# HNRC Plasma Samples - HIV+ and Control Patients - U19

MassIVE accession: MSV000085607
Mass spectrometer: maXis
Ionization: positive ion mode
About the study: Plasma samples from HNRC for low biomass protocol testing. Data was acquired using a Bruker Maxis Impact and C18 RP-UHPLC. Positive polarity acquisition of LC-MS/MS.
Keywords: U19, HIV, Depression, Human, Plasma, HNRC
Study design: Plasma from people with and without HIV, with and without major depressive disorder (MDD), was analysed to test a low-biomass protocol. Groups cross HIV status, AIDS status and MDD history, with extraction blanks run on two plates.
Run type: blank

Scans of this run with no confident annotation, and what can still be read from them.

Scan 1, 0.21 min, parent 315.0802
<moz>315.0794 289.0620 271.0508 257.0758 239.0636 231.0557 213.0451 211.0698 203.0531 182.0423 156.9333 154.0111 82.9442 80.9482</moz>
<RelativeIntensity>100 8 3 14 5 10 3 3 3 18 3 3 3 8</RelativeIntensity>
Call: [M+Na]+ of C10H16N2O8; best candidate, uncertain: EDTA, O=C(O)CN(CCN(CC(=O)O)CC(=O)O)CC(=O)O. Likely class: Carboxylic acids and derivatives.
Chance of each structure for C10H16N2O8 [M+Na]+: 0.58 EDTA, O=C(O)CN(CCN(CC(=O)O)CC(=O)O)CC(=O)O; 0.42 none of these
Fragment ions: 154.0111: C4H5NNaO4+; 182.0423: C6H9NNaO4+; 211.0698: C7H12N2NaO4+; 239.0636: C8H12N2NaO5+ (C2H4O3 lost); 315.0794: C10H16N2NaO8+ precursor

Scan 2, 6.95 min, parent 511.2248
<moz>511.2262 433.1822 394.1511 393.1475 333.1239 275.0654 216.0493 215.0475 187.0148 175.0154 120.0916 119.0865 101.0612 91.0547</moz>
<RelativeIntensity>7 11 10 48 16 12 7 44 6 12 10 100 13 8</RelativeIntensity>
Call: Tentative composition C29H36O6P+.
Chance of each structure for C29H35O6P [M+H]+: 0.10 CC(C)(c1ccccc1)c1ccc(OP2(=O)OCC(CO)(CO)CO2)c(C(C)(C)c2ccccc2)c1 (in silico); 0.90 none of these
Fragment ions: 91.0547: C7H7+; 101.0612: C5H9O2+; 119.0865: C9H11+; 175.0154: C6H8O4P+; 187.0148: C7H8O4P+; 215.0475: C9H12O4P+; 333.1239: C18H22O4P+; 433.1822: C23H30O6P+ (C6H6 lost); 511.2262: C29H36O6P+ precursor

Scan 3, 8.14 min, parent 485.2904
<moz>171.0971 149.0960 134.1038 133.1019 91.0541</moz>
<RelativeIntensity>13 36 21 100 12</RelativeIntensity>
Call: [M+H]+ of C29H40O6; best candidate, uncertain: CCCc1ccc(C2OC(C(O)CO)C3OC(c4ccc(CCC)cc4)OC(CCC)C3O2)cc1. Likely class: Benzene and substituted derivatives.
Chance of each structure for C29H40O6 [M+H]+: 0.59 CCCc1ccc(C2OC(C(O)CO)C3OC(c4ccc(CCC)cc4)OC(CCC)C3O2)cc1; 0.41 none of these
Fragment ions: 91.0541: C7H7+; 133.1019: C10H13+; 149.0960: C10H13O+

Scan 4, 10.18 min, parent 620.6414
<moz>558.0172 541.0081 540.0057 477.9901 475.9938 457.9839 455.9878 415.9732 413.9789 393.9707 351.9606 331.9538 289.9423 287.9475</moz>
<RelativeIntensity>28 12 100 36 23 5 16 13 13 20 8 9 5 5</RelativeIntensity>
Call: Likely inorganic or metal-containing ion. A better scan would help confirm this.

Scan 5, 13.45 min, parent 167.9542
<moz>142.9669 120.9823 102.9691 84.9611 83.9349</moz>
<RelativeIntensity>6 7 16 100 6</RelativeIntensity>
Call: Likely inorganic or metal-containing ion.
